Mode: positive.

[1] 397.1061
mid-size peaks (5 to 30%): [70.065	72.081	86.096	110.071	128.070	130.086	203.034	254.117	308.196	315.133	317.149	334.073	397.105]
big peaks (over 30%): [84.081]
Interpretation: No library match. Ranked ion formulas (unconfirmed): C17H21N2O7S+ 0.51. If right, neutral C17H20N2O7S, [M+H]+. If C17H21N2O7S+: peaks explained: 334.073 C16H16NO5S+, 317.149 C17H21N2O4+, 315.133 C17H19N2O4+, 254.117 C16H16NO2+, 130.086 C6H12NO2+, 128.070 C6H10NO2+, 86.096 C5H12N+, 84.081 C5H10N+, 72.081 C4H10N+, 70.065 C4H8N+. Mass differences fit SO3 to 317.149. RT 164 s.

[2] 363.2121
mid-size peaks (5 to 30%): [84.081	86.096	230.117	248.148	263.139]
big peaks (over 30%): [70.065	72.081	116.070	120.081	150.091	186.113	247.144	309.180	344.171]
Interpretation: C16H31N2O7+; most likely C16H30N2O7 as [M+H]+. No structure assigned. A better scan would help confirm this. RT 164 s.
Peak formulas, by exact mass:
309.180: C16H25N2O4+
263.139: C14H19N2O3+
247.144: C14H19N2O2+
230.117: C14H16NO2+
186.113: C9H16NO3+
150.091: C9H12NO+
120.081: C8H10N+
116.070: C5H10NO2+
86.096: C5H12N+
84.081: C5H10N+
72.081: C4H10N+
70.065: C4H8N+

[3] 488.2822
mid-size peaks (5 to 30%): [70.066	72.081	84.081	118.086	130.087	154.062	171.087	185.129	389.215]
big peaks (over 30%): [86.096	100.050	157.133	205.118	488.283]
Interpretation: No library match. No confident formula. Low-mass fragments fit 171.087 C6H11N4O2+, 157.133 C8H17N2O+, 130.087 C6H12NO2+, 118.086 C5H12NO2+, 100.050 C3H6N3O+, 86.096 C5H12N+, 84.081 C5H10N+, 72.081 C4H10N+, 70.066 C4H8N+. Possible markers: 86.096 (leucine or isoleucine immonium), 84.081 (lysine or pipecolate immonium). RT 166 s.

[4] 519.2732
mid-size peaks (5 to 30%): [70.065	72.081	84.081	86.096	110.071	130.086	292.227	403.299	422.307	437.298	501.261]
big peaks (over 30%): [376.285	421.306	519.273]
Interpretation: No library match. Ranked ion formulas (unconfirmed): C24H43N2O8S+ 0.19. Low-mass fragments fit 130.086 C6H12NO2+, 110.071 C5H8N3+, 86.096 C5H12N+, 84.081 C5H10N+, 72.081 C4H10N+, 70.065 C4H8N+. Possible markers: 86.096 (leucine or isoleucine immonium), 84.081 (lysine or pipecolate immonium), 70.065 (proline immonium). RT 159 s.

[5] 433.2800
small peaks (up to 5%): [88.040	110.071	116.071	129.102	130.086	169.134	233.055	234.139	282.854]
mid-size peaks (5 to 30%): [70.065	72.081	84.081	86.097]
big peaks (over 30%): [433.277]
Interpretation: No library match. Ranked ion formulas (unconfirmed): C23H37N4O4+ 0.43. Low-mass fragments fit 169.134 C9H17N2O+, 130.086 C6H12NO2+, 129.102 C6H13N2O+, 116.071 C5H10NO2+, 110.071 C5H8N3+, 88.040 C3H6NO2+, 86.097 C5H12N+, 84.081 C5H10N+, 72.081 C4H10N+, 70.065 C4H8N+. Possible markers: 110.071 (histidine immonium), 86.097 (leucine or isoleucine immonium), 84.081 (lysine or pipecolate immonium). RT 165 s.

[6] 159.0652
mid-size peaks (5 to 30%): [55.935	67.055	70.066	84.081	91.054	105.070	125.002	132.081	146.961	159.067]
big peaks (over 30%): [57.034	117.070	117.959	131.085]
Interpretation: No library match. No confident formula. Low-mass fragments fit 105.070 C8H9+, 91.054 C7H7+, 67.055 C5H7+, 57.034 C3H5O+. Possible markers: 91.054 (benzyl or tropylium). RT 166 s.

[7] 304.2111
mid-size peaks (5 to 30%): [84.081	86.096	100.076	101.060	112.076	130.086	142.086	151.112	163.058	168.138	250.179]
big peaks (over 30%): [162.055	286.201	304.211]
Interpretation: C15H30NO5+; most likely C15H29NO5 as [M+H]+. No structure assigned. RT 160 s.
Peak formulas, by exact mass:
304.211: C15H30NO5+ precursor
286.201: C15H28NO4+
250.179: C15H24NO2+
168.138: C10H18NO+
151.112: C10H15O+
142.086: C7H12NO2+
130.086: C6H12NO2+
112.076: C6H10NO+
101.060: C5H9O2+
100.076: C5H10NO+
86.096: C5H12N+
84.081: C5H10N+

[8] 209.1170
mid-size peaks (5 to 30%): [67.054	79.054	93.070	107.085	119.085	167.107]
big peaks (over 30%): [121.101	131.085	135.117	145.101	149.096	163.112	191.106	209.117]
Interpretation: Tentatively 12-hydroxyjasmonic acid, O=C(O)CC1CCC(=O)C1CC=CCCO or a related isomer (C12H18O4, [M+H-H2O]+). RT 160 s.
Chance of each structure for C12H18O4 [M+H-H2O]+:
12-hydroxyjasmonic acid, O=C(O)CC1CCC(=O)C1CC=CCCO (0.22)
4'-hydroxyjasmonic acid, CC(O)C=CCC1C(=O)CCC1CC(=O)O (0.06)
none of these (0.72)
Peak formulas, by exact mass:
209.117: C12H17O3+ precursor
191.106: C12H15O2+
167.107: C10H15O2+
163.112: C11H15O+
149.096: C10H13O+
145.101: C11H13+
135.117: C10H15+
131.085: C10H11+
121.101: C9H13+
119.085: C9H11+
107.085: C8H11+
93.070: C7H9+
79.054: C6H7+
67.054: C5H7+

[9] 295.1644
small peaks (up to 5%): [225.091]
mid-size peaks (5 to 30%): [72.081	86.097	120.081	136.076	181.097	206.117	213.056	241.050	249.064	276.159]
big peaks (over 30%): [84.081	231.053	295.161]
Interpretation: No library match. No confident formula. Low-mass fragments fit 136.076 C8H10NO+, 120.081 C8H10N+, 86.097 C5H12N+, 84.081 C5H10N+, 72.081 C4H10N+. Possible markers: 136.076 (tyrosine immonium), 120.081 (phenylalanine immonium), 84.081 (lysine or pipecolate immonium). RT 163 s.

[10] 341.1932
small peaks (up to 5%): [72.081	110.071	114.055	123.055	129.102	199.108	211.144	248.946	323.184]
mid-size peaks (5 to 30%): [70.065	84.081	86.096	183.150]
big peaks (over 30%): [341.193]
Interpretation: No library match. Ranked ion formulas (unconfirmed): C14H25N6O4+ 0.10. Mass differences fit H2O to 323.184. Low-mass fragments fit 129.102 C6H13N2O+, 123.055 C6H7N2O+, 114.055 C5H8NO2+, 110.071 C5H8N3+, 86.096 C5H12N+, 84.081 C5H10N+, 72.081 C4H10N+, 70.065 C4H8N+. Possible markers: 110.071 (histidine immonium), 86.096 (leucine or isoleucine immonium), 84.081 (lysine or pipecolate immonium). RT 165 s.

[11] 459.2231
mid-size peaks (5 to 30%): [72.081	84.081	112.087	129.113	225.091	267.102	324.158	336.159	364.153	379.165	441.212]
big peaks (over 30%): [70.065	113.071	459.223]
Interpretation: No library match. Ranked ion formulas (unconfirmed): C23H31N4O6+ 0.86. If right, neutral C23H30N4O6, [M+H]+. If C23H31N4O6+: peaks explained: 441.212 C23H29N4O5+, 379.165 C22H23N2O4+, 364.153 C22H22NO4+, 336.159 C21H22NO3+, 267.102 C17H15O3+, 225.091 C15H13O2+, 129.113 C5H13N4+, 113.071 C5H9N2O+, 112.087 C5H10N3+, 84.081 C5H10N+, 72.081 C4H10N+, 70.065 C4H8N+. Mass differences fit H2O to 441.212. RT 158 s.

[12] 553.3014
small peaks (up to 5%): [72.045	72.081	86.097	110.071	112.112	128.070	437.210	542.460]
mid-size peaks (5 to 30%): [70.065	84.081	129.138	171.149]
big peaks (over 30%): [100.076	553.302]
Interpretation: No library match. Ranked ion formulas (unconfirmed): C30H41N4O6+ 0.11. Low-mass fragments fit 171.149 C9H19N2O+, 129.138 C7H17N2+, 100.076 C5H10NO+, 84.081 C5H10N+, 70.065 C4H8N+. RT 162 s.

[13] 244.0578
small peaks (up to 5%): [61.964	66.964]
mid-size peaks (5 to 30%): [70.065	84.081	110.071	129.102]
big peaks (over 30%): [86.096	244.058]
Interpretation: Best ion formula, uncertain: C11H11NNaO4+. This ion alone may not settle the call. RT 165 s.

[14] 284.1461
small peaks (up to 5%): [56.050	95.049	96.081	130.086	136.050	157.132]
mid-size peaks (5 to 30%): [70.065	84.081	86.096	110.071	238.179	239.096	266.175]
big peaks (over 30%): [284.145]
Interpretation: Best ion formula, uncertain: C12H23NNaO5+. This ion alone may not settle the call. RT 161 s.
Peak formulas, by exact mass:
284.145: C12H23NNaO5+ precursor
130.086: C6H12NO2+
96.081: C6H10N+
95.049: C6H7O+
86.096: C5H12N+
84.081: C5H10N+
70.065: C4H8N+
56.050: C3H6N+

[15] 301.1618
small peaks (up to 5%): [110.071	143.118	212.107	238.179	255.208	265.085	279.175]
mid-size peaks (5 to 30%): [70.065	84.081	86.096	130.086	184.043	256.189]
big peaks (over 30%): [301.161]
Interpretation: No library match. No confident formula. Low-mass fragments fit 143.118 C7H15N2O+, 130.086 C6H12NO2+, 110.071 C5H8N3+, 86.096 C5H12N+, 84.081 C5H10N+, 70.065 C4H8N+. Possible markers: 110.071 (histidine immonium), 86.096 (leucine or isoleucine immonium), 84.081 (lysine or pipecolate immonium). RT 165 s.

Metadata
Source: Mus musculus
MS platform: Q Exactive
Study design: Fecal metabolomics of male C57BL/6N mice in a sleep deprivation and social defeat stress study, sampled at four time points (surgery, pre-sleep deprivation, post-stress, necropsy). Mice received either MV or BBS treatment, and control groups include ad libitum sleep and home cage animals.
Sample metadata: latitude and longitude as deposited: 42.06 N, 87.67 W; strain: C57BL/6N; method: C18 reverse phase, positive mode, Q Exactive; sleep: sleep deprivation; treatment: BBS (control); extract: methanol-water (1:1); time: necropsy; material: stool
Dataset: ONR Primary - Stool
